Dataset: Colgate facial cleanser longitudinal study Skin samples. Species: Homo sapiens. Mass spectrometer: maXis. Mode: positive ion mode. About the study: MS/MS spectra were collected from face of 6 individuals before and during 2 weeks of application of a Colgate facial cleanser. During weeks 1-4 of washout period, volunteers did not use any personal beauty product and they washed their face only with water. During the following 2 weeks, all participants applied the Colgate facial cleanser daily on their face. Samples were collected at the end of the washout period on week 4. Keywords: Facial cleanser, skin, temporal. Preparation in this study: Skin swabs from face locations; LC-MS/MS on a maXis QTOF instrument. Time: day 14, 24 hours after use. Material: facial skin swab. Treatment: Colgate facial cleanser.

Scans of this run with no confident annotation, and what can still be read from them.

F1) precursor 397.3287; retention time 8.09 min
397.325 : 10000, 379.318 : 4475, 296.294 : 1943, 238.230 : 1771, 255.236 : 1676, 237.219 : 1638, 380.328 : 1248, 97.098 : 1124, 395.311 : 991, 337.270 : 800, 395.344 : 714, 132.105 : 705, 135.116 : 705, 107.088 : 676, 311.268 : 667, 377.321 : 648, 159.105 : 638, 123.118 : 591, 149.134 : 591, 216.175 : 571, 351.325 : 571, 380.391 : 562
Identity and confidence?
Losses from the precursor: H2O to 379.318, HF to 377.321, CH2O2 to 351.325. No confident formula. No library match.

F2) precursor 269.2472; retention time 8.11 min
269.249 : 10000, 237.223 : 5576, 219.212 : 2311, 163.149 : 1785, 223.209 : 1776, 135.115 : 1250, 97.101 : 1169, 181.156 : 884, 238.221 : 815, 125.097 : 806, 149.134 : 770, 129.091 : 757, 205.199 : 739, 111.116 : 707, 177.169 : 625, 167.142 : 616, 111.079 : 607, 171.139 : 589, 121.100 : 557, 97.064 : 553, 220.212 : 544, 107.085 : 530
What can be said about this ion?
The ion is C17H33O2+. This scan alone may not settle the call.

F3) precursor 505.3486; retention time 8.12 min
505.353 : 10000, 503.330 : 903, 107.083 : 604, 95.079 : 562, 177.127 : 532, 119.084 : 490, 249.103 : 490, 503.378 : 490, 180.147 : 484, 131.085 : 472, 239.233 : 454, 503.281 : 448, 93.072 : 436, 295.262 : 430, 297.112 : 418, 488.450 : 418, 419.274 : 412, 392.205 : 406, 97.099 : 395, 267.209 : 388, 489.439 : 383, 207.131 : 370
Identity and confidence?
Ion formula probably C30H49O6+. This scan alone may not settle the call.

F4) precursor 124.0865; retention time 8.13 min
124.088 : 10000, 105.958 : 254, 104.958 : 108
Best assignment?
The ion is C6H10N3+. This scan alone may not settle the call.

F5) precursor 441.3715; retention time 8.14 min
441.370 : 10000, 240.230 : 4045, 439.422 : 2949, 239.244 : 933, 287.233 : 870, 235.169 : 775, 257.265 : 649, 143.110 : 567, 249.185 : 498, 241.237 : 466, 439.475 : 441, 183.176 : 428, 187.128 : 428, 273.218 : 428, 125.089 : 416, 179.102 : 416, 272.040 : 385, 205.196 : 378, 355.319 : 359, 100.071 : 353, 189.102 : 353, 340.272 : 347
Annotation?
Ion formula probably C30H49O2+. This scan alone may not settle the call.

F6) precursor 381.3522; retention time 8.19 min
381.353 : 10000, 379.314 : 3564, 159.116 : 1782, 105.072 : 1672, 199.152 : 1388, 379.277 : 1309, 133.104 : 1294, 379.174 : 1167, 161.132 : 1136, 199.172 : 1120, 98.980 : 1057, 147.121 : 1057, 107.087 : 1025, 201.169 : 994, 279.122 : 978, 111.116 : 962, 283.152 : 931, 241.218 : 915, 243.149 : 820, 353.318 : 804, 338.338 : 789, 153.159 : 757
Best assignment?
Ion formula probably C28H45+. This scan alone may not settle the call.

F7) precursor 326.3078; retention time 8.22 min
285.280 : 10000 = C18H37O2+, 267.266 : 5854 = C18H35O+, 303.290 : 3154, 286.281 : 1790, 268.270 : 1028, 127.154 : 883, 97.104 : 579, 308.256 : 556, 151.140 : 541, 280.262 : 518 = C18H34NO+, 130.095 : 510, 173.150 : 503, 113.134 : 472, 155.137 : 472, 187.168 : 472 = C11H23O2+, 85.098 : 449, 185.129 : 449, 149.133 : 442 = C11H17+, 237.215 : 434, 249.254 : 434, 123.108 : 419, 307.230 : 411
Best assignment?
The ion is C20H40NO2+. This scan alone may not settle the call.

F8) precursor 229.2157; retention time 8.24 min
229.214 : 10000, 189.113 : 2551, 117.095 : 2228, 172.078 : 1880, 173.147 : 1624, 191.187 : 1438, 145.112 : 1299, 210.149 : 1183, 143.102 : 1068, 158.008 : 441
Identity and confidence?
The ion is C14H29O2+. This scan alone may not settle the call. Much of the strong signal is not assigned to this ion.

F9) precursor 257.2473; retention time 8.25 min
257.247 : 10000 = precursor, 229.216 : 5361 = C14H29O2+, 247.230 : 800, 230.221 : 561, 187.177 : 267, 209.188 : 250 = C14H25O+, 101.060 : 182, 173.152 : 182
Annotation?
Ion C16H33O2+, likely [M+H]+ of C16H32O2; structure open. Class: Fatty Acyls.
Candidates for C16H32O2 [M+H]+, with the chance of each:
  Ethyl myristate, CCCCCCCCCCCCCC(=O)OCC: 29%
  Palmitic acid, CCCCCCCCCCCCCCCC(=O)O: 4%
  ethyl 3,5-dimethyldodecanoate, CCCCCCCC(C)CC(C)CC(=O)OCC: 3%
  not listed: 64%

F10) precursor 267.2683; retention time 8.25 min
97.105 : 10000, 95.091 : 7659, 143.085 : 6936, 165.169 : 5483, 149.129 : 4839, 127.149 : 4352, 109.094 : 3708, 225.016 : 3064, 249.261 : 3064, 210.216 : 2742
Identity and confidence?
Ion formula probably C18H35O+.

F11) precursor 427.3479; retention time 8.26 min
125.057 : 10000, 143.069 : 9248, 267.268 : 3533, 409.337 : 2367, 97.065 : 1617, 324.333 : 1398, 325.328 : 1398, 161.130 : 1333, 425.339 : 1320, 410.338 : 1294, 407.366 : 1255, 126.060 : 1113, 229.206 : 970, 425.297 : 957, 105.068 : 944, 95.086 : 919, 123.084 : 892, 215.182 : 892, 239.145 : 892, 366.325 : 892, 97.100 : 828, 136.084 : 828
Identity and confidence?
Losses from the precursor: H2O to 409.337. Small ions: 97.100 C7H13+, 95.086 C7H11+. No confident formula. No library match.

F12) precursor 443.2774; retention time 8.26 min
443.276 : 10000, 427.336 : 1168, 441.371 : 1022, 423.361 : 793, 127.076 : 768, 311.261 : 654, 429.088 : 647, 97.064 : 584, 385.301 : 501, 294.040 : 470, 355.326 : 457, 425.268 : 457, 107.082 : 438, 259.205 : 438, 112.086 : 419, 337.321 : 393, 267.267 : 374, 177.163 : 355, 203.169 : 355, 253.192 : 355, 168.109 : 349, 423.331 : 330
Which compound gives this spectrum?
Ion formula probably C25H40NaO5+. This ion alone may not settle the call.

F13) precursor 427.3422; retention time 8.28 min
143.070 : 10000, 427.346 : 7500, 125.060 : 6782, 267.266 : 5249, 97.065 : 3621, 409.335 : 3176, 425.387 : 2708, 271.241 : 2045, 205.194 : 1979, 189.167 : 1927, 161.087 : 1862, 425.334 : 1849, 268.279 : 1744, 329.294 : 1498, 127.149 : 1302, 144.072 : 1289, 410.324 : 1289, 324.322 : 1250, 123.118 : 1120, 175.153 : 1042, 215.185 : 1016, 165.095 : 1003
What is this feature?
Small ions: 127.149 C9H19+, 125.060 C7H9O2+. No confident formula. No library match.

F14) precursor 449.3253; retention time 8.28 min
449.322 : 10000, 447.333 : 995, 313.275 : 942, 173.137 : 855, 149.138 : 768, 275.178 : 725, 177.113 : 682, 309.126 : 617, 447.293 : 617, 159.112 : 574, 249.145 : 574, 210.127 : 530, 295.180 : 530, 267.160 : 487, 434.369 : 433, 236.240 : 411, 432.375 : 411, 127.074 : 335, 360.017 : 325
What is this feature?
The ion is C25H46NaO5+. This ion alone may not settle the call.

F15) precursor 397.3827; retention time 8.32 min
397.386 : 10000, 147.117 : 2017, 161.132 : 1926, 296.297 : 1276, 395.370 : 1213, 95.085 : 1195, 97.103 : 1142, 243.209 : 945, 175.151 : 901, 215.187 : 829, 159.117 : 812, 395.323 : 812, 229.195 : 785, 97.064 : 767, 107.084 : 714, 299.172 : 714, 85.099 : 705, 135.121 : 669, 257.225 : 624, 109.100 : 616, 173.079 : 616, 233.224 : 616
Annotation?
The ion is C29H49+.

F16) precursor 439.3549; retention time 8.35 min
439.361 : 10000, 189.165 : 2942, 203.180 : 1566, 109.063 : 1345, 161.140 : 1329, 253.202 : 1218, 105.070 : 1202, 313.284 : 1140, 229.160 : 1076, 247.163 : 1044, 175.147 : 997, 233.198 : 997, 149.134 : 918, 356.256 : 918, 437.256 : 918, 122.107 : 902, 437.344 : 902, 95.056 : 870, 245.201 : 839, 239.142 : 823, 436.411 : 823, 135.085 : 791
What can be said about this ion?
Small ions: 161.140 C6H17N4O+, 105.070 C8H9+. No confident formula. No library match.

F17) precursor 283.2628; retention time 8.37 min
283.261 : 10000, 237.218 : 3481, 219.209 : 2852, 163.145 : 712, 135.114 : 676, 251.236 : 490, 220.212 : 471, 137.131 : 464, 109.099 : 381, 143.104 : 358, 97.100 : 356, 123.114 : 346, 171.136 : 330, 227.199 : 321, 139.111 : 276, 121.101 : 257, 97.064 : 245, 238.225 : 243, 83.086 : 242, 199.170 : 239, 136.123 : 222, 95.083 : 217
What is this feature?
The ion is C18H35O2+. This scan alone may not settle the call.

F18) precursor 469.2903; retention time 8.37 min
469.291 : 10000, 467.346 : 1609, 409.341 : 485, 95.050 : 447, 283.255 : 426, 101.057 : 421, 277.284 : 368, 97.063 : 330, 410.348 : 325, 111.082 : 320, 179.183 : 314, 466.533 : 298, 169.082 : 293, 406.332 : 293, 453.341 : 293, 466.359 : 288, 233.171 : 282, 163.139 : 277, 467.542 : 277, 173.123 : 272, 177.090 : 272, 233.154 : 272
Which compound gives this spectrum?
Ion formula probably C27H42NaO5+. This ion alone may not settle the call.

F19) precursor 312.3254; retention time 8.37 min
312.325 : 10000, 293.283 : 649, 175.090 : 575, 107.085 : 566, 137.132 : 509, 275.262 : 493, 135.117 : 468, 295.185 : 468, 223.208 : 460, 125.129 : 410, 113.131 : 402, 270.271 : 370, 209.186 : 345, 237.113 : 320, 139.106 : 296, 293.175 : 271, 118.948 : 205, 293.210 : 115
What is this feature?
Ion formula probably C20H42NO+. This scan alone may not settle the call.

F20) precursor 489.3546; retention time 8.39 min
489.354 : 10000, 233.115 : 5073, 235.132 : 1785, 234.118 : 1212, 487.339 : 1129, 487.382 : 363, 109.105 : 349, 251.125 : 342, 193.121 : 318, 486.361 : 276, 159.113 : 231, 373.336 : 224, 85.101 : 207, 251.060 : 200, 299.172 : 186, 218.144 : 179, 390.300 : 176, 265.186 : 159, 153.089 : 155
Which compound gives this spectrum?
Ion formula probably C30H49O5+. This scan alone may not settle the call.

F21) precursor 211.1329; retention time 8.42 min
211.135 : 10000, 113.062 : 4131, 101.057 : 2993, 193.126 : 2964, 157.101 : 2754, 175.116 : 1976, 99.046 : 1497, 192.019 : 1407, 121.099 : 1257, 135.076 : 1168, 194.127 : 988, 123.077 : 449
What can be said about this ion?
Losses from the precursor: 3 H2O to 157.101. No confident formula. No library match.

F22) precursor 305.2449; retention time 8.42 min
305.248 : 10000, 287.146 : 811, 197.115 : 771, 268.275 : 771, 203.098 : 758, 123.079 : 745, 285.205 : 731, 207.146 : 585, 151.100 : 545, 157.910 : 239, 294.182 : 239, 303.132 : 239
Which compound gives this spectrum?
Ion formula probably C20H33O2+. This scan alone may not settle the call.
